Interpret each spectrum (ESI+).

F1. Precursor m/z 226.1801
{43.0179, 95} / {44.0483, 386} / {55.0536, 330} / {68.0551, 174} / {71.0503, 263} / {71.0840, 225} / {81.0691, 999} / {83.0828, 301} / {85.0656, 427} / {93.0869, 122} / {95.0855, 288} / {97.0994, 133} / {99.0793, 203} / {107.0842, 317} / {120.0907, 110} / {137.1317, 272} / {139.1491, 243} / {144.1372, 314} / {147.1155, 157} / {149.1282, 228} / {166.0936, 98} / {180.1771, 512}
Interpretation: Composition C13H24NO2+; not identified further. Eluted at 103.6 min.

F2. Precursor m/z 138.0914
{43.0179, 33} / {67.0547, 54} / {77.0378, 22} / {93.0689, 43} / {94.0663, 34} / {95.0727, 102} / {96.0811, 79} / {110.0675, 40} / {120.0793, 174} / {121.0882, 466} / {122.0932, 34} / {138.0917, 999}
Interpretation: Ion C8H12NO+, likely [M+H]+ of C8H11NO; structure open. Estimated probability 0.74. Eluted at 104.6 min.
Peaks: 138.0917 C8H12NO+ (precursor); 121.0882 C8H11N+•; 96.0811 C6H10N+ (loss of C2H2O); 93.0689 C7H9+ (loss of CH3NO); 77.0378 C6H5+ (loss of C2H7NO); 67.0547 C5H7+ (loss of C3H5NO); 43.0179 C2H3O+ (loss of C6H9N)
Candidates, with the chance of each: 2,4,6-Trimethylpyridine 1-oxide, Cc1cc(C)[n+]([O-])c(C)c1 as [M+H]+ (0.25); 1-hydroxy-2,4,5-trimethylpyridin-1-ium, Cc1cc(C)[n+](O)cc1C as [M]+ (0.13); 1-hydroxy-2,3,6-trimethylpyridin-1-ium, Cc1ccc(C)[n+](O)c1C as [M]+ (0.09); 1-hydroxy-2,3,4-trimethylpyridin-1-ium, Cc1cc[n+](O)c(C)c1C as [M]+ (0.07); 2,3,5-trimethyl-1-oxidopyridin-1-ium, Cc1cc(C)c(C)[n+]([O-])c1 as [M+H]+ (0.04); other (0.42)

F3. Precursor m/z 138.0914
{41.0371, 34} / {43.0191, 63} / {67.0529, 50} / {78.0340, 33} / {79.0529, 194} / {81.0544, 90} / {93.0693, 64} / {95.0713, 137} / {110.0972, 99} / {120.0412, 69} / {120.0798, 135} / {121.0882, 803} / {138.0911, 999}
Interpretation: Ion formula probably C8H12NO+. The call may need more than this one scan. Estimated probability 0.84. Eluted at 104.0 min.
Peaks: 138.0911 C8H12NO+ (precursor); 121.0882 C8H11N+•; 120.0798 C8H10N+ (loss of H2O); 110.0972 C7H12N+ (loss of CO); 93.0693 C7H9+ (loss of CH3NO); 78.0340 C5H4N+ (loss of C3H8O)
Candidates, with the chance of each: 2,4,6-Trimethylpyridine 1-oxide, Cc1cc(C)[n+]([O-])c(C)c1 as [M+H]+ (0.18); 1-hydroxy-2,4,5-trimethylpyridin-1-ium, Cc1cc(C)[n+](O)cc1C as [M]+ (0.09); 1-hydroxy-2,3,6-trimethylpyridin-1-ium, Cc1ccc(C)[n+](O)c1C as [M]+ (0.07); 1-hydroxy-2,3,4-trimethylpyridin-1-ium, Cc1cc[n+](O)c(C)c1C as [M]+ (0.05); 2,3,5-trimethyl-1-oxidopyridin-1-ium, Cc1cc(C)c(C)[n+]([O-])c1 as [M+H]+ (0.03); other (0.58)

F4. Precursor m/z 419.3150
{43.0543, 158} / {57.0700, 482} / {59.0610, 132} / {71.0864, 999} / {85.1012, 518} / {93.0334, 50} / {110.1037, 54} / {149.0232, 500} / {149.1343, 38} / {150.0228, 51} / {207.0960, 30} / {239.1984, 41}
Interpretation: [M+H]+ of C26H42O4; a weak lead is Diisononyl phthalate, CC(C)CCCCCCOC(=O)c1ccccc1C(=O)OCCCCCCC(C)C or something close to it. This scan alone may not settle the call. Estimated probability 0.65. Eluted at 104.3 min.
Peaks: 149.0232 C8H5O3+; 93.0334 C6H5O+; 85.1012 C6H13+; 71.0864 C5H11+; 57.0700 C4H9+; 43.0543 C3H7+
Candidates for C26H42O4 [M+H]+, with the chance of each: Diisononyl phthalate, CC(C)CCCCCCOC(=O)c1ccccc1C(=O)OCCCCCCC(C)C (0.65); Bis(3,5,5-trimethylhexyl) phthalate, CC(CCOC(=O)c1ccccc1C(=O)OCCC(C)CC(C)(C)C)CC(C)(C)C (0.07); other (0.28)

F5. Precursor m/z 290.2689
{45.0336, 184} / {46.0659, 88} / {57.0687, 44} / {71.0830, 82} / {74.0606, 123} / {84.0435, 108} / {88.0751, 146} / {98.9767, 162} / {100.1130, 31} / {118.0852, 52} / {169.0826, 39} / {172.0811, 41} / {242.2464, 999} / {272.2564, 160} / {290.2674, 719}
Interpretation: [M+H]+ of C16H35NO3; a weak lead is N,N-bis(2-hydroxyethyl)dodecan-1-amine oxide, CCCCCCCCCCCC[N+]([O-])(CCO)CCO or something close to it. This scan alone may not settle the call. Estimated probability 0.63. Eluted at 103.7 min.
Peaks: 290.2674 C16H36NO3+ (precursor); 242.2464 C15H32NO+ (loss of CH4O2); 118.0852 C5H12NO2+; 88.0751 C4H10NO+; 84.0435 C4H6NO+; 74.0606 C3H8NO+; 46.0659 C2H8N+; 45.0336 C2H5O+
Candidates for C16H35NO3 [M+H]+, with the chance of each: N,N-bis(2-hydroxyethyl)dodecan-1-amine oxide, CCCCCCCCCCCC[N+]([O-])(CCO)CCO (0.63); other (0.37)

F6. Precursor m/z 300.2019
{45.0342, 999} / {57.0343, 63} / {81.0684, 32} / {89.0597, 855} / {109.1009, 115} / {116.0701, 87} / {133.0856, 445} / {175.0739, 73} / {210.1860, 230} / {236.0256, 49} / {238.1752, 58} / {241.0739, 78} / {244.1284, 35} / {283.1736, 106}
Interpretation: Likely Hexaethylene glycol, OCCOCCOCCOCCOCCOCCO (C12H26O7, [M+NH4]+). Estimated probability 0.88. Eluted at 104.7 min.
Peaks: 283.1736 C12H27O7+ (loss of NH3); 133.0856 C6H13O3+; 109.1009 C8H13+; 89.0597 C4H9O2+; 57.0343 C3H5O+; 45.0342 C2H5O+
Candidates for C12H26O7 [M+NH4]+, with the chance of each: Hexaethylene glycol, OCCOCCOCCOCCOCCOCCO (0.88); other (0.12)

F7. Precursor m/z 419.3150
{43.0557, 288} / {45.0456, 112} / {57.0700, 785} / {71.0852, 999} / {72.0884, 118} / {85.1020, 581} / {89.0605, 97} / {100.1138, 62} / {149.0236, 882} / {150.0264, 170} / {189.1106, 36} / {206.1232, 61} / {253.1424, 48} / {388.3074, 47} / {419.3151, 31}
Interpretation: [M+H]+ of C26H42O4; a weak lead is Diisononyl phthalate, CC(C)CCCCCCOC(=O)c1ccccc1C(=O)OCCCCCCC(C)C or something close to it. Likely class: Benzene and substituted derivatives. This scan alone may not settle the call. Estimated probability 0.65. Eluted at 103.8 min.
Peaks: 419.3151 C26H43O4+ (precursor); 253.1424 C14H21O4+; 149.0236 C8H5O3+; 85.1020 C6H13+; 71.0852 C5H11+; 57.0700 C4H9+
Candidates for C26H42O4 [M+H]+, with the chance of each: Diisononyl phthalate, CC(C)CCCCCCOC(=O)c1ccccc1C(=O)OCCCCCCC(C)C (0.65); Bis(3,5,5-trimethylhexyl) phthalate, CC(CCOC(=O)c1ccccc1C(=O)OCCC(C)CC(C)(C)C)CC(C)(C)C (0.07); other (0.28)

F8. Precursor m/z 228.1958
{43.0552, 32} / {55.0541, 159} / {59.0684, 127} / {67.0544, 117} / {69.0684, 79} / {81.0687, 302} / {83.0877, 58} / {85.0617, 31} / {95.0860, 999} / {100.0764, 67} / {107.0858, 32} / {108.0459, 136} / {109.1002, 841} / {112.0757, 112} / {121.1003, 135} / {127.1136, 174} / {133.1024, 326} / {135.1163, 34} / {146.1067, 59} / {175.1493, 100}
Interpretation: Composition C13H26NO2+; not identified further. This scan alone may not settle the call. Estimated probability 0.96. Eluted at 103.6 min.
Peaks: 121.1003 C9H13+; 112.0757 C6H10NO+; 109.1002 C8H13+; 100.0764 C5H10NO+; 95.0860 C7H11+; 67.0544 C5H7+; 55.0541 C4H7+
Candidates for C13H25NO2 [M+H]+, with the chance of each: 13-aminotridec-8-enoic acid, NCCCCC=CCCCCCCC(=O)O (0.32); other (0.68)

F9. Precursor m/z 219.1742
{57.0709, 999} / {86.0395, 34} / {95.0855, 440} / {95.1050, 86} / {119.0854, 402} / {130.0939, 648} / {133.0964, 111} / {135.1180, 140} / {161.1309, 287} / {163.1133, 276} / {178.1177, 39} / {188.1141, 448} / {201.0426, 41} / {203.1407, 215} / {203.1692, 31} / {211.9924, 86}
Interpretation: Small ions: 119.0854 C9H11+, 95.0855 C7H11+. No formula scored well. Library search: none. Eluted at 104.5 min.

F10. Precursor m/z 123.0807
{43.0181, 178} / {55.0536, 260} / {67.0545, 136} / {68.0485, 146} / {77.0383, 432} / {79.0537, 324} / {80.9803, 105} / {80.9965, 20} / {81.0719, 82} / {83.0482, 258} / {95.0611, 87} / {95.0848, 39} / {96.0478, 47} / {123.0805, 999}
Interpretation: Ion C8H11O+, likely [M+H]+ of C8H10O; structure open. Estimated probability 0.84. Eluted at 103.5 min.
Peaks: 123.0805 C8H11O+ (precursor); 95.0848 C7H11+ (loss of CO); 83.0482 C5H7O+ (loss of C3H4); 79.0537 C6H7+ (loss of C2H4O); 77.0383 C6H5+ (loss of C2H6O); 67.0545 C5H7+ (loss of C3H4O); 55.0536 C4H7+ (loss of C4H4O); 43.0181 C2H3O+ (loss of C6H8)
Candidates for C8H10O [M+H]+, with the chance of each: dispiro[2.0.34.13]octan-5-one, O=C1CCC12CC21CC1 (0.06); bicyclo[4.2.0]oct-1(6)-en-2-one, O=C1CCCC2=C1CC2 (0.04); 6-methylhepta-1,3,5-trien-1-one, CC(C)=CC=CC=C=O (0.03); 2,6-Xylenol, Cc1cccc(C)c1O (0.03); other (0.84)

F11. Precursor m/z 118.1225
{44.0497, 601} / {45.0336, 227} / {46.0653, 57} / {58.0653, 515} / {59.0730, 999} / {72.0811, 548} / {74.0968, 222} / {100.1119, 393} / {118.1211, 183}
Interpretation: Likely N,N-Diethylethanolamine, CCN(CC)CCO (C6H15NO, [M+H]+). Estimated probability 0.80. Eluted at 103.8 min.
Peaks: 118.1211 C6H16NO+ (precursor); 100.1119 C6H14N+ (loss of H2O); 74.0968 C4H12N+ (loss of C2H4O); 72.0811 C4H10N+ (loss of C2H6O); 58.0653 C3H8N+ (loss of C3H8O); 46.0653 C2H8N+ (loss of C4H8O); 45.0336 C2H5O+ (loss of C4H11N); 44.0497 C2H6N+ (loss of C4H10O)
Candidates for C6H15NO [M+H]+, with the chance of each: N,N-Diethylethanolamine, CCN(CC)CCO (0.80); other (0.20)

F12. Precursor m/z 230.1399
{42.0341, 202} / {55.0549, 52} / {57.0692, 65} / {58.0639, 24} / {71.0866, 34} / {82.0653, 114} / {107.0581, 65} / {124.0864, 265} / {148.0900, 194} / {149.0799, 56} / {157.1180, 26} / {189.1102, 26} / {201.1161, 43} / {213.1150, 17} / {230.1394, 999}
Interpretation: Ion formula probably C12H16N5+. This scan alone may not settle the call. Estimated probability 0.85. Eluted at 104.5 min.
Peaks: 230.1394 C12H16N5+ (precursor); 124.0864 C6H10N3+; 82.0653 C5H8N+; 57.0692 C4H9+; 55.0549 C4H7+; 42.0341 C2H4N+

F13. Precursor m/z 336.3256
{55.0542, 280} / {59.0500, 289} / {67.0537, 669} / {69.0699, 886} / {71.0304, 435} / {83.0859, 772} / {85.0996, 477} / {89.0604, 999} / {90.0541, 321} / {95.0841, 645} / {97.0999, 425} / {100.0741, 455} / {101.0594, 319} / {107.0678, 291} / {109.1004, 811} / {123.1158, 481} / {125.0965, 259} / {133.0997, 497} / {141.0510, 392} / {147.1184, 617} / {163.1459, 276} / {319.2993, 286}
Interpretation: Ion formula probably C22H42NO+. Eluted at 104.7 min.

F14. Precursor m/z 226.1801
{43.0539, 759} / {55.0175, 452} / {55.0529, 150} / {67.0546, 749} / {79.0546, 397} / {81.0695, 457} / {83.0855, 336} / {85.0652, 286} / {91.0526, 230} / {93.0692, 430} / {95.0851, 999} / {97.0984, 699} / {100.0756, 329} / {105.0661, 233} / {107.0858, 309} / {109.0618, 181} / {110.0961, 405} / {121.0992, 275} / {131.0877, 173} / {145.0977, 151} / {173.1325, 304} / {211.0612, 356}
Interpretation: Ion formula probably C13H24NO2+. Estimated probability 0.87. Eluted at 104.8 min.
Peaks: 173.1325 C13H17+ (loss of 2 H2O + NH3); 110.0961 C7H12N+; 107.0858 C8H11+; 100.0756 C5H10NO+; 95.0851 C7H11+; 93.0692 C7H9+; 85.0652 C5H9O+; 83.0855 C6H11+; 81.0695 C6H9+; 79.0546 C6H7+; 67.0546 C5H7+; 55.0175 C3H3O+; 43.0539 C3H7+

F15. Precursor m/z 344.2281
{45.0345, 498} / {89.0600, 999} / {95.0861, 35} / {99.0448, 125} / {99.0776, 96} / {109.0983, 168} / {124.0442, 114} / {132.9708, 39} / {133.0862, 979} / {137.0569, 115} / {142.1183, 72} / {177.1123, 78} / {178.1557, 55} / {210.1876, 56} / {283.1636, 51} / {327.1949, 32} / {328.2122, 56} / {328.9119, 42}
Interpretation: C14H30O8, seen as [M+NH4]+; assigned to heptaethylene glycol, OCCOCCOCCOCCOCCOCCOCCO. This scan alone may not settle the call. Estimated probability 0.91. Eluted at 104.7 min.
Peaks: 177.1123 C8H17O4+; 133.0862 C6H13O3+; 99.0448 C5H7O2+; 89.0600 C4H9O2+
Candidates for C14H30O8 [M+NH4]+, with the chance of each: heptaethylene glycol, OCCOCCOCCOCCOCCOCCOCCO (0.91); other (0.09)

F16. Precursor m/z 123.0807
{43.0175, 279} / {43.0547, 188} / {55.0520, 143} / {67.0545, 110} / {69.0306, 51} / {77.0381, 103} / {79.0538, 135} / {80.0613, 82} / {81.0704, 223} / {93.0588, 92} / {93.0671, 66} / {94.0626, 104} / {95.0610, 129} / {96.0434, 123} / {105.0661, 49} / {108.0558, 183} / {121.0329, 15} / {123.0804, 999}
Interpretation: Ion C8H11O+, likely [M+H]+ of C8H10O; structure open. This scan alone may not settle the call. Estimated probability 0.72. Eluted at 104.8 min.
Peaks: 123.0804 C8H11O+ (precursor); 81.0704 C6H9+ (loss of C2H2O); 79.0538 C6H7+ (loss of C2H4O); 77.0381 C6H5+ (loss of C2H6O); 67.0545 C5H7+ (loss of C3H4O); 43.0547 C3H7+ (loss of C5H4O); 43.0175 C2H3O+ (loss of C6H8)
Candidates for C8H10O [M+H]+, with the chance of each: 2,6-Xylenol, Cc1cccc(C)c1O (0.11); other (0.89)

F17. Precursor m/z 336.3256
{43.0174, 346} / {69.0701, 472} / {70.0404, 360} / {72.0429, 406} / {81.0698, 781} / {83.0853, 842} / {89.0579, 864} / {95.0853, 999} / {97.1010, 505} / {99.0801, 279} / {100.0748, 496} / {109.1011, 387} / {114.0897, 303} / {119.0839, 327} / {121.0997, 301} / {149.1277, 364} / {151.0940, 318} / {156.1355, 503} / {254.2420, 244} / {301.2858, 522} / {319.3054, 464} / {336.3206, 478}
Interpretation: Tentatively the lipid FA 22:2 amide (C22H41NO, [M+H]+). Eluted at 104.1 min.

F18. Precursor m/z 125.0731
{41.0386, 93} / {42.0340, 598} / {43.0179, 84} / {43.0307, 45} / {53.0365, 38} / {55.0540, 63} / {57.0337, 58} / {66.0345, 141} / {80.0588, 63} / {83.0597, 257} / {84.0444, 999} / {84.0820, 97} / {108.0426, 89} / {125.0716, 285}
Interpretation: Ion formula probably C6H9N2O+. Estimated probability 0.90. Eluted at 104.8 min.
Peaks: 125.0716 C6H9N2O+ (precursor); 84.0444 C4H6NO+ (loss of C2H3N); 83.0597 C4H7N2+ (loss of C2H2O); 66.0345 C4H4N+ (loss of C2H5NO); 57.0337 C3H5O+ (loss of C3H4N2); 55.0540 C4H7+ (loss of C2H2N2O); 43.0179 C2H3O+ (loss of C4H6N2); 42.0340 C2H4N+ (loss of C4H5NO); 41.0386 C3H5+ (loss of C3H4N2O)

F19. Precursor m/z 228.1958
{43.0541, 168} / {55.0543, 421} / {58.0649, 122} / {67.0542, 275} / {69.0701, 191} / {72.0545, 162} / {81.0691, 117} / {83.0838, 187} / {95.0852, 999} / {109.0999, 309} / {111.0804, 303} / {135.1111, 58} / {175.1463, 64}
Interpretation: Ion C13H26NO2+, likely [M+H]+ of C13H25NO2; structure open. Estimated probability 0.79. Eluted at 104.7 min.
Peaks: 111.0804 C7H11O+; 95.0852 C7H11+; 81.0691 C6H9+; 69.0701 C5H9+; 67.0542 C5H7+; 58.0649 C3H8N+; 55.0543 C4H7+; 43.0541 C3H7+

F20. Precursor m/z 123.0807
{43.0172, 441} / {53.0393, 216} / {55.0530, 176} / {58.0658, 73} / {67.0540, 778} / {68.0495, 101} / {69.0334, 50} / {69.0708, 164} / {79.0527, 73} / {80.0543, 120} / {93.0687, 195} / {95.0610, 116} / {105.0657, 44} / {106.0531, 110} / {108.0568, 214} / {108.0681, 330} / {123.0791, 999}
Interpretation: Ion C8H11O+, likely [M+H]+ of C8H10O; structure open. This scan alone may not settle the call. Estimated probability 0.89. Eluted at 104.1 min.
Peaks: 123.0791 C8H11O+ (precursor); 108.0568 C7H8O+•; 69.0334 C4H5O+ (loss of C4H6); 67.0540 C5H7+ (loss of C3H4O); 53.0393 C4H5+ (loss of C4H6O); 43.0172 C2H3O+ (loss of C6H8)
Candidates for C8H10O [M+H]+, with the chance of each: 2,3-dimethylphenol, Cc1cccc(O)c1C (0.20); 3,4-Xylenol, Cc1ccc(O)cc1C (0.12); 2,6-Xylenol, Cc1cccc(C)c1O (0.09); 2,4-dimethylphenol, Cc1ccc(O)c(C)c1 (0.08); other (0.51)

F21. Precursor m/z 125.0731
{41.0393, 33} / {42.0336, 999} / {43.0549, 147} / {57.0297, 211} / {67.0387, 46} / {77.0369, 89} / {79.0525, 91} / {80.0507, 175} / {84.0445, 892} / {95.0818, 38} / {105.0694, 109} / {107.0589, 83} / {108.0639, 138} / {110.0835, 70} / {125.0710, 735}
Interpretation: Losses from the precursor: CH3NO to 80.0507. Small ions: 84.0445 C4H6NO+, 43.0549 C3H7+. Often a marker: 84.0445 (glutamate or glutamine fragment); isomers are possible. No formula scored well. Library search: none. Eluted at 104.2 min.

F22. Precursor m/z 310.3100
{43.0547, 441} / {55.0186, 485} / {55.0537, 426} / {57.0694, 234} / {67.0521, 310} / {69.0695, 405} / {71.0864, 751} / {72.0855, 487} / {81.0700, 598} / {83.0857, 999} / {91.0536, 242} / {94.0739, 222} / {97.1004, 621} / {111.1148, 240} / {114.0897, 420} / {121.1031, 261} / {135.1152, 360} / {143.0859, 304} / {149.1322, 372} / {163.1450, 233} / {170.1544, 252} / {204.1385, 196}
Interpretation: Tentatively the lipid FA 20:1 amide (C20H39NO, [M+H]+). Estimated probability 0.58. Eluted at 103.9 min.
Peaks: 170.1544 C10H20NO+; 149.1322 C11H17+; 97.1004 C7H13+; 91.0536 C7H7+; 83.0857 C6H11+; 81.0700 C6H9+; 71.0864 C5H11+; 69.0695 C5H9+; 57.0694 C4H9+; 55.0537 C4H7+; 55.0186 C3H3O+; 43.0547 C3H7+

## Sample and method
Organism: Homo sapiens
Instrument: 6545 Q-TOF LC/MS
Study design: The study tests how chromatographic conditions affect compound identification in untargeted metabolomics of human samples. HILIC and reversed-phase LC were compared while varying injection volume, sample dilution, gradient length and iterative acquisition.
Dose: 10 uL injection
Dataset: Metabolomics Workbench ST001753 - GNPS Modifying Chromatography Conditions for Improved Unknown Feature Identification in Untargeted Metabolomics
